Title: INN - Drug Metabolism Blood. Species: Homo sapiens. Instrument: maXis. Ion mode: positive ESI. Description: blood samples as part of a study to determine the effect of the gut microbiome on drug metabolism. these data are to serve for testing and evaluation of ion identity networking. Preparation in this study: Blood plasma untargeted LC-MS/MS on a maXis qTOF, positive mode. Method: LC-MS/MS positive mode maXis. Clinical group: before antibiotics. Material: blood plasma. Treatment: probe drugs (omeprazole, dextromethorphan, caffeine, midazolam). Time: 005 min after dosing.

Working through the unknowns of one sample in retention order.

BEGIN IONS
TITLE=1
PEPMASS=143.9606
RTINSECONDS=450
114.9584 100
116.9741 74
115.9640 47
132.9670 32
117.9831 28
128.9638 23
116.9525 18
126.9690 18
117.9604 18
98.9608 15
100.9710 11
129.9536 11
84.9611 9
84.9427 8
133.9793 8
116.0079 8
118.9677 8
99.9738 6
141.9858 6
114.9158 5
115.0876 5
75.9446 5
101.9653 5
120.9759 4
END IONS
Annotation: Reads as inorganic or metal-containing ion.

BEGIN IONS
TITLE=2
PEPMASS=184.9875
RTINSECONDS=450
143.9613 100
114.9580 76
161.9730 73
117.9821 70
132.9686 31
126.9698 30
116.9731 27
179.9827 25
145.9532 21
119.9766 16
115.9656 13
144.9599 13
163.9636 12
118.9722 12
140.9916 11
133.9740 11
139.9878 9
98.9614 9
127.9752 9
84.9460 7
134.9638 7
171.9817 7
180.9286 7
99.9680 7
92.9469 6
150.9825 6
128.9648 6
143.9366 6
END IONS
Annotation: Reads as inorganic or metal-containing ion.

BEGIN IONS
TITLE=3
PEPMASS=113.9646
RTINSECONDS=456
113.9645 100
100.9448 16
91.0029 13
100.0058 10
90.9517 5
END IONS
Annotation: Reads as inorganic or metal-containing ion. This scan alone may not settle the call.

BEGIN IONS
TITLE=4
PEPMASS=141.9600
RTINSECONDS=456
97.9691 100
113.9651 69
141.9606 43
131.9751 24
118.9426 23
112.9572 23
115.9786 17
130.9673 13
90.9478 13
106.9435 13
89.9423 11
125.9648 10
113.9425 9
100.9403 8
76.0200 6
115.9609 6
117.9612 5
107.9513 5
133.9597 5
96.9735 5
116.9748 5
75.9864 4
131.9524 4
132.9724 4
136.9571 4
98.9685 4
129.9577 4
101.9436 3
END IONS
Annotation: Reads as inorganic or metal-containing ion.

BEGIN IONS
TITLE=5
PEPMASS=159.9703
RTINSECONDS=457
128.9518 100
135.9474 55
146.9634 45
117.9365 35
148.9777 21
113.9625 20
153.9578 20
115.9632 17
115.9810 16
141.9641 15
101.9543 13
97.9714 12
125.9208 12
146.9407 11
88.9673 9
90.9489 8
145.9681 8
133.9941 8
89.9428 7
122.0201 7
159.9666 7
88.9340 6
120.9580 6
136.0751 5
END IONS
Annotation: Reads as inorganic or metal-containing ion.

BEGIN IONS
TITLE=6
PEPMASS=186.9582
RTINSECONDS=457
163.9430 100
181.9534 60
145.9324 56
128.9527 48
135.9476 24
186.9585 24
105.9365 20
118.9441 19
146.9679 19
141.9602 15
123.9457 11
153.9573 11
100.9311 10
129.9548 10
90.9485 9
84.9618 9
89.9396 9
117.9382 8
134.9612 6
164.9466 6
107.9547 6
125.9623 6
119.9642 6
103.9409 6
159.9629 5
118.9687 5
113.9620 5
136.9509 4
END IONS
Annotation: Reads as inorganic or metal-containing ion.

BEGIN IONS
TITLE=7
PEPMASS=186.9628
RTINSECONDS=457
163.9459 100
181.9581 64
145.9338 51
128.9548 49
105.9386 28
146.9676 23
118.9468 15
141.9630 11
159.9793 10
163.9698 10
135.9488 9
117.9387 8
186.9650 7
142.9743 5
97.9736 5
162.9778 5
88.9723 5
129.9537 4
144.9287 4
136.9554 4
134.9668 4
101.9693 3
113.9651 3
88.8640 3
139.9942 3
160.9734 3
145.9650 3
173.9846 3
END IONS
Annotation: Reads as inorganic or metal-containing ion.
